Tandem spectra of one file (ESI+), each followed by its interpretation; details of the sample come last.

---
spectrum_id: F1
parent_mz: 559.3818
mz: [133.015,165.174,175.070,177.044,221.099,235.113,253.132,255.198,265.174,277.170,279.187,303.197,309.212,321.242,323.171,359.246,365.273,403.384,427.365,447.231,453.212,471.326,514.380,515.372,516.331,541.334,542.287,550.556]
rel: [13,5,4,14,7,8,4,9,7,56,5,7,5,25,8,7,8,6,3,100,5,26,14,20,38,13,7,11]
Composition C30H55O9+; not identified further. A better scan would help confirm this. Some main peaks are unassigned, so the spectrum may be mixed. Eluted at 13.1 min.

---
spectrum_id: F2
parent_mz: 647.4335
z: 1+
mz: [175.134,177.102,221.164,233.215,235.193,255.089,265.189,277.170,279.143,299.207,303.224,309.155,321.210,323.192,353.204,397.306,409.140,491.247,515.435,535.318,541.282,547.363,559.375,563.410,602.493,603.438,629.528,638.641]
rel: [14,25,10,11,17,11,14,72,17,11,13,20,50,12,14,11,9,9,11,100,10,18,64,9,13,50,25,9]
Composition C34H63O11+; not identified further. A better scan would help confirm this. Some main peaks are unassigned, so the spectrum may be mixed. Eluted at 13.2 min.

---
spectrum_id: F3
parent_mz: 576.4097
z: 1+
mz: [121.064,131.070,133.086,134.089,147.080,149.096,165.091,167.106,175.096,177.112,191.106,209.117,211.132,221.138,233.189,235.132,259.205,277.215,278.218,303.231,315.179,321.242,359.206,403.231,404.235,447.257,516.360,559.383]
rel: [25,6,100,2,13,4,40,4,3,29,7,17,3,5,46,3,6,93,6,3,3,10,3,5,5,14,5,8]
[M+NH4]+ of C30H54O9; best candidate, uncertain: Anapoe-X-114, CC(C)(C)CC(C)(C)c1ccc(OCCOCCOCCOCCOCCOCCOCCOCCO)cc1. Likely class: Benzene and substituted derivatives. (p = 0.61). Eluted at 13.2 min.
Fragment ions: 121.064 C8H9O+; 131.070 C6H11O3+; 133.086 C6H13O3+; 147.080 C10H11O+; 165.091 C10H13O2+; 177.112 C8H17O4+; 191.106 C12H15O2+; 209.117 C12H17O3+; 221.138 C10H21O5+; 233.189 C16H25O+; 259.205 C18H27O+; 277.215 C18H29O2+; 403.231 C20H35O8+; 447.257 C22H39O9+; 559.383 C30H55O9+ (NH3 lost)
Chance of each structure for C30H54O9 [M+NH4]+: 0.61 Anapoe-X-114, CC(C)(C)CC(C)(C)c1ccc(OCCOCCOCCOCCOCCOCCOCCOCCO)cc1; 0.39 none of these

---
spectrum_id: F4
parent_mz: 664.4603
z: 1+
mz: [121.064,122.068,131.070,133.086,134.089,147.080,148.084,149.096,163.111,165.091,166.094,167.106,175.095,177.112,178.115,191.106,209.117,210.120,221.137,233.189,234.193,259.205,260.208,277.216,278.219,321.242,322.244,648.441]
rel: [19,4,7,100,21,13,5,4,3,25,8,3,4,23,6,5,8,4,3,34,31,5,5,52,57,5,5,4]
Tentatively Oxtoxynol-10, CC(C)(C)CC(C)(C)c1ccc(OCCOCCOCCOCCOCCOCCOCCOCCOCCOCCO)cc1 or a related isomer (C34H62O11, [M+NH4]+). (p = 0.51). Eluted at 13.2 min.
Fragment ions: 121.064 C8H9O+; 131.070 C6H11O3+; 133.086 C6H13O3+; 147.080 C10H11O+; 165.091 C10H13O2+; 177.112 C8H17O4+; 191.106 C12H15O2+; 209.117 C12H17O3+; 233.189 C16H25O+; 259.205 C18H27O+; 277.216 C18H29O2+; 321.242 C20H33O3+
Chance of each structure for C34H62O11 [M+NH4]+: 0.36 Oxtoxynol-10, CC(C)(C)CC(C)(C)c1ccc(OCCOCCOCCOCCOCCOCCOCCOCCOCCOCCO)cc1; 0.08 CCCCCCCCc1ccc(OCCOCCOCCOCCOCCOCCOCCOCCOCCOCCO)cc1; 0.05 CCCCCC(C)(C)c1ccc(OCCOCCOCCOCCOCCOCCOCCOCCOCCOCCO)cc1; 0.51 none of these

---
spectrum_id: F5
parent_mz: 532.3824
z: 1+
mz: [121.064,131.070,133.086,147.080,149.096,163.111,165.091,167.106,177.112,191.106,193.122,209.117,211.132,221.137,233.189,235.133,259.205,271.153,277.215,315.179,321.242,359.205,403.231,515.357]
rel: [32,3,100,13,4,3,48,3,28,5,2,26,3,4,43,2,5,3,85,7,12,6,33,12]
[M+NH4]+ of C28H50O8, probably CC(C)(C)CC(C)(C)c1ccc(OCCOCCOCCOCCOCCOCCOCCO)cc1. Likely class: Benzene and substituted derivatives. (p = 0.74). Eluted at 13.2 min.
Fragment ions: 121.064 C8H9O+; 147.080 C10H11O+; 165.091 C10H13O2+; 191.106 C12H15O2+; 209.117 C12H17O3+; 233.189 C16H25O+ (*CCOc1ccc(C(C)(C)CC(C)(C)C)cc1); 259.205 C18H27O+; 277.215 C18H29O2+ (*CCOCCOc1ccc(C(C)(C)CC(C)(C)C)cc1); 315.179 C16H27O6+; 359.205 C18H31O7+; 403.231 C20H35O8+ (*c1ccc(OCCOCCOCCOCCOCCOCCOCCO)cc1); 515.357 C28H51O8+ (NH3 lost)
Chance of each structure for C28H50O8 [M+NH4]+: 0.74 CC(C)(C)CC(C)(C)c1ccc(OCCOCCOCCOCCOCCOCCOCCO)cc1; 0.26 none of these

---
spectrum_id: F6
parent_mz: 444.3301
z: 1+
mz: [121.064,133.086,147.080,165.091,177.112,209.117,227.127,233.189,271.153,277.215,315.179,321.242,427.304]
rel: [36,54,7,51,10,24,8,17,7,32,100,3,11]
[M+NH4]+ of C24H42O6, probably CC(C)(C)CC(C)(C)c1ccc(OCCOCCOCCOCCOCCO)cc1. Likely class: Benzene and substituted derivatives. (p = 0.71). Eluted at 13.2 min.
Fragment ions: 121.064 C8H9O+; 147.080 C10H11O+; 165.091 C10H13O2+; 209.117 C12H17O3+; 227.127 C12H19O4+; 233.189 C16H25O+ (*CCOc1ccc(C(C)(C)CC(C)(C)C)cc1); 271.153 C14H23O5+; 315.179 C16H27O6+ (*c1ccc(OCCOCCOCCOCCOCCO)cc1); 427.304 C24H43O6+ (NH3 lost)
Chance of each structure for C24H42O6 [M+NH4]+: 0.71 CC(C)(C)CC(C)(C)c1ccc(OCCOCCOCCOCCOCCO)cc1; 0.04 CCCCCC(C)(C)c1ccc(OCCOCCOCCOCCOCCO)cc1; 0.25 none of these

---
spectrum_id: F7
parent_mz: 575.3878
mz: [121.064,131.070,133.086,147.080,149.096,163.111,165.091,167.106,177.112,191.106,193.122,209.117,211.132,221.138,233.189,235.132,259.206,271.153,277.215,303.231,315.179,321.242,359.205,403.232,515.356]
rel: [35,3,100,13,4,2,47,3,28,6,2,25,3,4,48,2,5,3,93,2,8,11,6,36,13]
By mass alone: 165.091 C10H13O2+, 133.086 C6H13O3+, 121.064 C8H9O+. Often a marker: 133.086 (polyethylene glycol unit); isomers are possible. Formula: undetermined. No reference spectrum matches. Eluted at 13.2 min.

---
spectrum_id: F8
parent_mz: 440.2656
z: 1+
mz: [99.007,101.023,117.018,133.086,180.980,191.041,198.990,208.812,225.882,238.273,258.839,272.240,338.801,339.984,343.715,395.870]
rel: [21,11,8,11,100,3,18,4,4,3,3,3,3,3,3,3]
[M+NH4]+ of C20H38O7S; probably Docusate, CCCCC(CC)COC(=O)CC(C(=O)OCC(CC)CCCC)S(=O)(=O)O or a near isomer. Likely class: Fatty Acyls. (p = 0.82). Eluted at 13.3 min.
Fragment ions: 99.007 C4H3O3+; 101.023 C4H5O3+; 117.018 C4H5O4+; 133.086 C6H13O3+; 180.980 C4H5O6S+; 198.990 C4H7O7S+
Chance of each structure for C20H38O7S [M+NH4]+: 0.26 Docusate, CCCCC(CC)COC(=O)CC(C(=O)OCC(CC)CCCC)S(=O)(=O)O; 0.08 1,4-dioctoxy-1,4-dioxobutane-2-sulfonic acid, CCCCCCCCOC(=O)CC(C(=O)OCCCCCCCC)S(=O)(=O)O; 0.06 CCCC(C)C(CC)OC(=O)CC(C(=O)OC(CC)C(C)CCC)S(=O)(=O)O; 0.05 1,4-di(octan-2-yloxy)-1,4-dioxobutane-2-sulfonic acid, CCCCCCC(C)OC(=O)CC(C(=O)OC(C)CCCCCC)S(=O)(=O)O; 0.04 1,4-di(octan-3-yloxy)-1,4-dioxobutane-2-sulfonic acid, CCCCCC(CC)OC(=O)CC(C(=O)OC(CC)CCCCC)S(=O)(=O)O; 0.51 none of these

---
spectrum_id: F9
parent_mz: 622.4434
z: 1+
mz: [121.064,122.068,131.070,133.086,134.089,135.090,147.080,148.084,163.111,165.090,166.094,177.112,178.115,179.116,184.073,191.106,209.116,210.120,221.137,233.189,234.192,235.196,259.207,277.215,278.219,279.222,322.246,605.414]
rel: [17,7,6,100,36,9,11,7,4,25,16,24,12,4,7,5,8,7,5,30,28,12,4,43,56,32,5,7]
Tentative composition C32H62NO10+. What was isolated is the M+2 isotope of that ion. (p = 0.58). Eluted at 13.3 min.

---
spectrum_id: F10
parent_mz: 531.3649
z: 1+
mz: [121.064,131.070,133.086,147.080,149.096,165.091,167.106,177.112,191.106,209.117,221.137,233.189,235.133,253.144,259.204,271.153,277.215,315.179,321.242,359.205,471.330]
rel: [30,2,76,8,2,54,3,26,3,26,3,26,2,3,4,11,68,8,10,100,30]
By mass alone: 165.091 C10H13O2+, 133.086 C6H13O3+, 121.064 C8H9O+. Often a marker: 133.086 (polyethylene glycol unit); isomers are possible. Formula: undetermined. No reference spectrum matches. Eluted at 13.3 min.

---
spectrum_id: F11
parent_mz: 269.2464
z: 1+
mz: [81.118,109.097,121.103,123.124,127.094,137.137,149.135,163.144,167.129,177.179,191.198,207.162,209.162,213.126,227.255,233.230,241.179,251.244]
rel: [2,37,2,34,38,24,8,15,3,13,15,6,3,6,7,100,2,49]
Composition C17H33O2+; not identified further. A better scan would help confirm this. Some main peaks are unassigned, so the spectrum may be mixed. Eluted at 13.4 min.

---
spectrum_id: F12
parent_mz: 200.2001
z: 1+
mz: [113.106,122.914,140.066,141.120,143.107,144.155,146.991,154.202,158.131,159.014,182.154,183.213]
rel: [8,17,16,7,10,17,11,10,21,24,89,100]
Tentative composition C12H26NO+. Eluted at 13.4 min.

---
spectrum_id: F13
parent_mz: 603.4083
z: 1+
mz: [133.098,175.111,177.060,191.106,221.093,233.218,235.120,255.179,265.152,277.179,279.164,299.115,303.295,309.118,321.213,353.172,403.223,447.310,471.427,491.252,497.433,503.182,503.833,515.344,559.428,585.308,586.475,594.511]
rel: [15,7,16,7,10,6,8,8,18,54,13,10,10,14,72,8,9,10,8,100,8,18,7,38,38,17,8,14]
Tentative composition C32H59O10+. A better scan would help confirm this. Some main peaks are unassigned, so the spectrum may be mixed. Eluted at 13.5 min.

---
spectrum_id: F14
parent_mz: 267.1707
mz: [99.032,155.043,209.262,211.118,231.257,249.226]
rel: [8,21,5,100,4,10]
Composition C12H28O4P+; not identified further. A better scan would help confirm this. Some main peaks are unassigned, so the spectrum may be mixed. Eluted at 13.5 min.

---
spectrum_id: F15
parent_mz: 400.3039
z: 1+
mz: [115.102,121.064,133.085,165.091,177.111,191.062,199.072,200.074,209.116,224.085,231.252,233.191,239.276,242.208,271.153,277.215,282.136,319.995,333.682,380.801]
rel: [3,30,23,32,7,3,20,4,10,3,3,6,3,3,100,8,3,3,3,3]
[M+NH4]+ of C22H38O5, probably Triton X-45(n=4), CC(C)(C)CC(C)(C)c1ccc(OCCOCCOCCOCCO)cc1. (p = 0.72). Eluted at 13.5 min.
Fragment ions: 121.064 C8H9O+; 165.091 C10H13O2+; 209.116 C12H17O3+; 271.153 C14H23O5+ (*c1ccc(OCCOCCOCCOCCO)cc1)
Chance of each structure for C22H38O5 [M+NH4]+: 0.72 Triton X-45(n=4), CC(C)(C)CC(C)(C)c1ccc(OCCOCCOCCOCCO)cc1; 0.04 CCCCCC(C)(C)c1ccc(OCCOCCOCCOCCO)cc1; 0.24 none of these

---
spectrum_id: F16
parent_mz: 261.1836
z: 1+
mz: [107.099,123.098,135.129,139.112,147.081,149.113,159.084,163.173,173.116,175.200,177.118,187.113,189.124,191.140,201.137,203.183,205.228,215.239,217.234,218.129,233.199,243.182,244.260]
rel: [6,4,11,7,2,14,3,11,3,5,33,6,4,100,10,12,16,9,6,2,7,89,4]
Composition C17H25O2+; not identified further. A better scan would help confirm this. Some main peaks are unassigned, so the spectrum may be mixed. Eluted at 13.5 min.

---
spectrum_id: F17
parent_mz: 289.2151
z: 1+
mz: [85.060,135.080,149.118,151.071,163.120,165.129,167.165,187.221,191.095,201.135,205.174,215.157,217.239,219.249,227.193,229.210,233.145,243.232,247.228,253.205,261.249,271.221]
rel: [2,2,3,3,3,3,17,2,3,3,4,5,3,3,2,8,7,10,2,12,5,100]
Composition C19H29O2+; not identified further. A better scan would help confirm this. Some main peaks are unassigned, so the spectrum may be mixed. Eluted at 13.6 min.

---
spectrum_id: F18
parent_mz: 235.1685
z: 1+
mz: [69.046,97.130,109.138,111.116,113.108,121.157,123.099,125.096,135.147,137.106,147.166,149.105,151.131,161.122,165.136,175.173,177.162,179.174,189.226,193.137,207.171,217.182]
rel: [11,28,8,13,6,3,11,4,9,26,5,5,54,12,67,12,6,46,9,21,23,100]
Composition C15H23O2+; not identified further. A better scan would help confirm this. Some main peaks are unassigned, so the spectrum may be mixed. Eluted at 13.7 min.

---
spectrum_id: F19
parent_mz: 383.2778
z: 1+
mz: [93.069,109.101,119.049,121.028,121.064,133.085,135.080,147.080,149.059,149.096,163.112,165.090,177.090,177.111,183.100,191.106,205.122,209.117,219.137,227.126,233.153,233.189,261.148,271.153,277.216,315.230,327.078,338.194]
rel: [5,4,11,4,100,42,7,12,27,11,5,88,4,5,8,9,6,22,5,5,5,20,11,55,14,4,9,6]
[M+H]+ of C22H38O5, probably Triton X-45(n=4), CC(C)(C)CC(C)(C)c1ccc(OCCOCCOCCOCCO)cc1. (p = 0.75). Eluted at 13.8 min.
Fragment ions: 93.069 C7H9+; 109.101 C8H13+; 119.049 C8H7O+; 121.064 C8H9O+; 135.080 C9H11O+; 147.080 C10H11O+; 149.059 C9H9O2+; 149.096 C10H13O+; 163.112 C11H15O+; 165.090 C10H13O2+; 183.100 C10H15O3+; 191.106 C12H15O2+; 205.122 C13H17O2+; 209.117 C12H17O3+; 227.126 C12H19O4+; 233.189 C16H25O+ (*CCOc1ccc(C(C)(C)CC(C)(C)C)cc1); 271.153 C14H23O5+ (*c1ccc(OCCOCCOCCOCCO)cc1); 277.216 C18H29O2+ (*CCOCCOc1ccc(C(C)(C)CC(C)(C)C)cc1)
Chance of each structure for C22H38O5 [M+H]+: 0.75 Triton X-45(n=4), CC(C)(C)CC(C)(C)c1ccc(OCCOCCOCCOCCO)cc1; 0.25 none of these

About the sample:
Organism: Homo sapiens
MS platform: LTQ Orbitrap Velos
Method: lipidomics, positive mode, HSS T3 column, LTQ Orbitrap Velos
Extract: MPLEx chloroform phase (lipids)
Treatment: icMERS-CoV infection
Time: 24 h
Material: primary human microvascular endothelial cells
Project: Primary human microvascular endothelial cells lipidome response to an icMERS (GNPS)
